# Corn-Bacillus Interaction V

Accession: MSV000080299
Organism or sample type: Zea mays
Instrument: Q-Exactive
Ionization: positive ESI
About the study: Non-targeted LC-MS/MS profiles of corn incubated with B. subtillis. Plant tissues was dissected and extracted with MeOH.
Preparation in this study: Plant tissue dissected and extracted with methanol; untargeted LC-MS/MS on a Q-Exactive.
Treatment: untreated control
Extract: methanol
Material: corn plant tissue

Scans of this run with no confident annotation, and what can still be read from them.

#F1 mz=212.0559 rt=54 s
m/z 88.076;48  95.049;70(C6H7O+)  98.975;23  110.060;590(C6H8NO+)  111.044;30  111.063;54  122.060;74(C7H8NO+ loss of C2H2O4)  123.044;58(C7H7O2+ loss of C2H3NO3)  136.039;25  138.055;939(C7H8NO2+ loss of C2H2O3)  139.039;72(C7H7O3+ loss of C2H3NO2)  139.058;98  151.026;23  158.997;24  164.034;78(C8H6NO3+ loss of CH4O2)  166.050;999(C8H8NO3+ loss of CH2O2)  167.054;99  194.045;30
Annotation?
[M+H]+ of C9H9NO5, probably DIMBOA, COc1ccc2c(c1)OC(O)C(=O)N2O.
Structure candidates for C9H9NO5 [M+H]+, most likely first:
- DIMBOA, COc1ccc2c(c1)OC(O)C(=O)N2O, p=0.78
- something else, p=0.22

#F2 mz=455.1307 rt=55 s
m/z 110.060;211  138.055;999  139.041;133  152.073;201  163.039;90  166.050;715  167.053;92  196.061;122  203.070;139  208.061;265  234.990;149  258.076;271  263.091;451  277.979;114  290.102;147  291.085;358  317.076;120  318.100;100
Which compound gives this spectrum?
Small ions: 138.055 C7H8NO2+, 110.060 C6H8NO+.

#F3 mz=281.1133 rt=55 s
m/z 84.960;78  147.044;161(C9H7O2+)  148.078;74  159.044;72(C10H7O2+)  161.062;99  164.071;624(C9H10NO2+)  165.075;75  176.071;334(C10H10NO2+)  193.097;999(C10H13N2O2+ loss of C3H4O3)  194.084;320  194.103;128  204.066;359(C11H10NO3+ loss of C2H7NO2)  220.084;150(C11H12N2O3+•)  221.092;151(C11H13N2O3+ loss of C2H4O2)  235.144;148  249.086;115(C12H13N2O4+ loss of CH4O)  263.066;88  281.117;434
Identity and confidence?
Ion formula probably C13H17N2O5+.

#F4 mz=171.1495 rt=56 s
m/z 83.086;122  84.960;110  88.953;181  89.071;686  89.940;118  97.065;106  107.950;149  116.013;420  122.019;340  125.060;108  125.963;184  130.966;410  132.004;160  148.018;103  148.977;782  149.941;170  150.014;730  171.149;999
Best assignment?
Ion formula probably C9H19N2O+. A better scan would help confirm this. Some main peaks are unassigned, so the spectrum may be mixed.

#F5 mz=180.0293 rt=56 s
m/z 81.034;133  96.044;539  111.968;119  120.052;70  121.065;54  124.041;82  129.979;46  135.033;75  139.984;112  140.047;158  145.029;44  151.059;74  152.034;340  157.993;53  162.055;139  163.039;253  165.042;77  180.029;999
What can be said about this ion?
Ion formula C8H6NO4+; adduct and structure open. A better scan would help confirm this.

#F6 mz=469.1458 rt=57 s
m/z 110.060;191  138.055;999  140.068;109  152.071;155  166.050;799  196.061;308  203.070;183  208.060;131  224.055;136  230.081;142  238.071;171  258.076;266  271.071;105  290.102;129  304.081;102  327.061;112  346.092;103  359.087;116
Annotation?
Candidate ion formulas, none certain: C20H25N2O11+ (score 0.76, explains 89%). If right, neutral C20H24N2O11, [M+H]+. If C20H25N2O11+: fragment formulas: 359.087 C17H15N2O7+, 346.092 C17H16NO7+, 304.081 C15H14NO6+, 290.102 C15H16NO5+, 271.071 C14H11N2O4+, 258.076 C14H12NO4+, 238.071 C11H12NO5+, 230.081 C13H12NO3+, 224.055 C10H10NO5+, 208.060 C10H10NO4+, 203.070 C12H11O3+, 196.061 C9H10NO4+, 166.050 C8H8NO3+, 152.071 C8H10NO2+, 138.055 C7H8NO2+, 110.060 C6H8NO+.

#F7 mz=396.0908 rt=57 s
m/z 138.056;245(C7H8NO2+)  139.041;146  160.039;115(C9H6NO2+)  161.023;119(C9H5O3+)  163.041;60  166.050;202(C8H8NO3+)  185.044;111(C8H9O5+)  203.055;93(C8H11O6+)  203.073;178(C15H9N+•)  231.047;418(C7H12NaO7+)  234.041;120(C11H8NO5+)  235.061;55(C12H11O5+)  258.079;100  259.063;50  259.942;49  263.094;93  291.090;55  396.091;999(C15H19NNaO10+ precursor)
What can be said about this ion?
Tentatively DIMBOA + O-Hex, COc1ccc2c(c1)OC(OC1OC(CO)C(O)C(O)C1O)C(=O)N2O or a related isomer (C15H19NO10, [M+Na]+).
Structure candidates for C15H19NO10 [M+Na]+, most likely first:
- DIMBOA + O-Hex, COc1ccc2c(c1)OC(OC1OC(CO)C(O)C(O)C1O)C(=O)N2O, p=0.64
- something else, p=0.36

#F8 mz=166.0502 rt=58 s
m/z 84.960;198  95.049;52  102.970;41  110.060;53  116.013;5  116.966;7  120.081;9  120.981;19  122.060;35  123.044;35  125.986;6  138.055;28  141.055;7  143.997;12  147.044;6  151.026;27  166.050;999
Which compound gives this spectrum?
Ion formula C8H8NO3+; adduct and structure open. May be an in-source fragment.

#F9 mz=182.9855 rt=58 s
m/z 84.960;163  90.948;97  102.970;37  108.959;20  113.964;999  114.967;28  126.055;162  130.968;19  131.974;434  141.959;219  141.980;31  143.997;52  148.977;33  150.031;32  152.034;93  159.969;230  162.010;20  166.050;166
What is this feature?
Likely inorganic or metal-containing ion.

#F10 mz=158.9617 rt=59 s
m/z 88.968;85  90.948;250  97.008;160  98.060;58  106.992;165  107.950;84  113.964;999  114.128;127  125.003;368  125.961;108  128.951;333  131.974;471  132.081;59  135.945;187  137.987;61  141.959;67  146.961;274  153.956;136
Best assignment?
Likely inorganic or metal-containing ion.

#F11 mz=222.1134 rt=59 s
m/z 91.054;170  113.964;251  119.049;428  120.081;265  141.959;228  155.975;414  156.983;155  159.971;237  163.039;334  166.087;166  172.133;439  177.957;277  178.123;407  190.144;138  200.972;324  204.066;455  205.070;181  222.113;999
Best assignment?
Likely formula C12H15NO3 ([M+H]+, ion C12H16NO3+).

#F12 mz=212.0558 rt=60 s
m/z 83.050;41(C5H7O+)  84.961;63  88.076;228  93.071;28  95.049;95(C6H7O+)  110.060;264(C6H8NO+)  111.045;41  123.045;63  138.055;463(C7H8NO2+ loss of C2H2O3)  139.039;190(C7H7O3+ loss of C2H3NO2)  149.942;48  164.035;85(C8H6NO3+ loss of CH4O2)  166.050;999(C8H8NO3+ loss of CH2O2)  167.056;89  168.068;47  194.045;236(C9H8NO4+ loss of H2O)  195.051;28  212.059;52
Which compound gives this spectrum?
[M+H]+ of C9H9NO5, probably DIMBOA, COc1ccc2c(c1)OC(O)C(=O)N2O.
Structure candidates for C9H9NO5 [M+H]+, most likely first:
- DIMBOA, COc1ccc2c(c1)OC(O)C(=O)N2O, p=0.76
- something else, p=0.24

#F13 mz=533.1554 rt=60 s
m/z 130.050;230(C5H8NO3+)  131.045;111(C4H7N2O3+)  166.050;122(C8H8NO3+)  177.033;947  179.051;108(C8H9N3S+•)  196.043;999(C9H10NO2S+)  197.046;115  198.022;368(C8H8NO3S+)  210.022;365(C9H8NO3S+)  231.043;149  233.059;115  251.048;275  288.065;113  299.069;290(C12H15N2O5S+)  306.075;114(C10H16N3O6S+)  337.048;134(C14H13N2O6S+)  354.077;136  426.098;128
Best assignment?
Likely formula C20H28N4O11S ([M+H]+, ion C20H29N4O11S+). Likely class: Carboxylic acids and derivatives.

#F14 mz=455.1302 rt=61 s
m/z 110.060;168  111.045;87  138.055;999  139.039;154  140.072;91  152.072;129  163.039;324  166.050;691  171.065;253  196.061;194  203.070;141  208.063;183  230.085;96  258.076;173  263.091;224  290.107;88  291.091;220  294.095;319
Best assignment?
Small ions: 139.039 C7H7O3+, 138.055 C7H8NO2+, 110.060 C6H8NO+.

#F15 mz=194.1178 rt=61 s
m/z 89.060;31  95.049;21  107.049;34(C7H7O+ loss of C4H9NO)  109.959;22  110.060;29(C6H8NO+ loss of C5H8O)  113.964;35  122.060;23(C7H8NO+ loss of C4H8O)  123.044;24(C7H7O2+ loss of C4H9N)  135.044;526(C8H7O2+ loss of C3H9N)  136.048;54  137.047;26  140.071;37(C7H10NO2+ loss of C4H6)  150.055;197(C8H8NO2+ loss of C3H8)  166.050;137  170.973;27  172.953;27  178.050;283  194.118;999(C11H16NO2+ precursor)
What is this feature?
Likely formula C11H15NO2 ([M+H]+, ion C11H16NO2+).

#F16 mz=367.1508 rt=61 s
m/z 130.065;168(C9H8N+)  132.081;108(C9H10N+)  144.081;210(C10H10N+)  146.060;250(C9H8NO+)  156.081;299(C11H10N+)  168.081;116(C12H10N+)  183.092;108(C12H11N2+)  188.071;631(C11H10NO2+)  189.077;106  202.086;119(C12H12NO2+)  218.066;116(C8H12NO6+)  229.097;999(C13H13N2O2+)  230.105;202(C13H14N2O2+•)  258.112;212(C15H16NO3+)  276.122;217(C15H18NO4+ loss of C2H5NO3)  331.130;200(C17H19N2O5+ loss of 2 H2O)  332.119;396  349.139;380(C17H21N2O6+ loss of H2O)
What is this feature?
Likely 1-beta-D-Glucopyranosyl-L-tryptophan, NC(Cc1cn(C2OC(CO)C(O)C(O)C2O)c2ccccc12)C(=O)O or a close isomer (C17H22N2O7, [M+H]+).
Structure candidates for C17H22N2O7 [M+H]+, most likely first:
- Tryptophan 2-C-mannoside, NC(Cc1c(C2OC(CO)C(O)C(O)C2O)[nH]c2ccccc12)C(=O)O, p=0.30
- 1-beta-D-Glucopyranosyl-L-tryptophan, NC(Cc1cn(C2OC(CO)C(O)C(O)C2O)c2ccccc12)C(=O)O, p=0.22
- O=C(O)C1Cc2c([nH]c3ccccc23)C(C(O)C(O)C(O)C(O)CO)N1, p=0.03
- something else, p=0.45

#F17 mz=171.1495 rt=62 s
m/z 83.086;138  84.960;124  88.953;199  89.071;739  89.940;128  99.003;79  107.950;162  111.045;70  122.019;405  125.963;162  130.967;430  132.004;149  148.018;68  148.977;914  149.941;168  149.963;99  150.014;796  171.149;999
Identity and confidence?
Ion formula probably C9H19N2O+. A better scan would help confirm this. Some main peaks are unassigned, so the spectrum may be mixed.

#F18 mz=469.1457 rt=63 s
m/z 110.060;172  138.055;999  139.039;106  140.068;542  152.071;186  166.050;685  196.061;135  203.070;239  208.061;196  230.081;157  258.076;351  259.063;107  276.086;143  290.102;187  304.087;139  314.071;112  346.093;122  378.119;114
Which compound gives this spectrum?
Small ions: 152.071 C8H10NO2+, 139.039 C7H7O3+, 138.055 C7H8NO2+, 110.060 C6H8NO+.

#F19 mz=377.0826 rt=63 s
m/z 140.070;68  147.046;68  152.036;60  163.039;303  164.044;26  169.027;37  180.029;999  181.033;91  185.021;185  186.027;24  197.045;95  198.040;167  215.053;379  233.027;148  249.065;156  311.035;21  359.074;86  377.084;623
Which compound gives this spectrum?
Ion formula probably C16H18NaO9+.

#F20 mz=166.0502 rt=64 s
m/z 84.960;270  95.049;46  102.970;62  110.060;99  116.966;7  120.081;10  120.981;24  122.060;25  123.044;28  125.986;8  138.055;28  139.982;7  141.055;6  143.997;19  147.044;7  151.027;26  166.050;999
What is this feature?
Likely calcium adduct ion: CaC2H12N3O3+.

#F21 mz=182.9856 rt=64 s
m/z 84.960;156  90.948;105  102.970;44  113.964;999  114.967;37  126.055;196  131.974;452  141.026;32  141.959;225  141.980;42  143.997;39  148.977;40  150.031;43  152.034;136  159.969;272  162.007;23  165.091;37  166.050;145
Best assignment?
Likely inorganic or metal-containing ion.

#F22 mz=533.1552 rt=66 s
m/z 130.050;164(C5H8NO3+)  138.055;116(C7H8NO2+)  166.050;145(C8H8NO3+)  170.027;134(C7H8NO2S+)  177.033;641  179.049;137  188.071;512(C11H10NO2+)  196.043;999(C9H10NO2S+)  197.046;118  198.022;301(C8H8NO3S+)  205.098;158(C11H13N2O2+)  210.022;336(C9H8NO3S+)  231.043;121  233.059;119  251.048;243  299.069;313(C12H15N2O5S+)  337.049;105(C14H13N2O6S+)  354.076;108(C14H16N3O6S+)
What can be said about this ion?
Likely formula C20H28N4O11S ([M+H]+, ion C20H29N4O11S+).

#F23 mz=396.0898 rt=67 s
m/z 119.050;20(C8H7O+)  138.057;88  141.056;25(C8H8NNa+•)  147.119;21  166.051;49  184.196;22  185.043;55  220.076;20  231.030;21(C12H7O5+)  231.051;114(C9H11O7+)  234.039;171(C11H8NO5+)  396.090;999(C15H19NNaO10+ precursor)
Which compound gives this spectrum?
Likely formula C15H19NO10 ([M+Na]+, ion C15H19NNaO10+). A better scan would help confirm this.
Structure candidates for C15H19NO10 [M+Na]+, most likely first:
- DIMBOA + O-Hex, COc1ccc2c(c1)OC(OC1OC(CO)C(O)C(O)C1O)C(=O)N2O, p=0.18
- COC(=O)CC(C=CC(=O)O)=C(C#N)OC1OC(CO)C(O)C(O)C1O, p=0.07
- something else, p=0.75

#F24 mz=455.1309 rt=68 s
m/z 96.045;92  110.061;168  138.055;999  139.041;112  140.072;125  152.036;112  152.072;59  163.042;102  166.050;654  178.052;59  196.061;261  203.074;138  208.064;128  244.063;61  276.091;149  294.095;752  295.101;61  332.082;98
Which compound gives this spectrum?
Small ions: 138.055 C7H8NO2+, 96.045 C5H6NO+.

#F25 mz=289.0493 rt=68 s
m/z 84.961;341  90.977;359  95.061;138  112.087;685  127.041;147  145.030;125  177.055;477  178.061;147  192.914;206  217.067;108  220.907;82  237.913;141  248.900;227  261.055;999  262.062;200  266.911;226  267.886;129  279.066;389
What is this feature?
Likely iron adduct ion: FeC12H18O3Na+. A better scan would help confirm this.
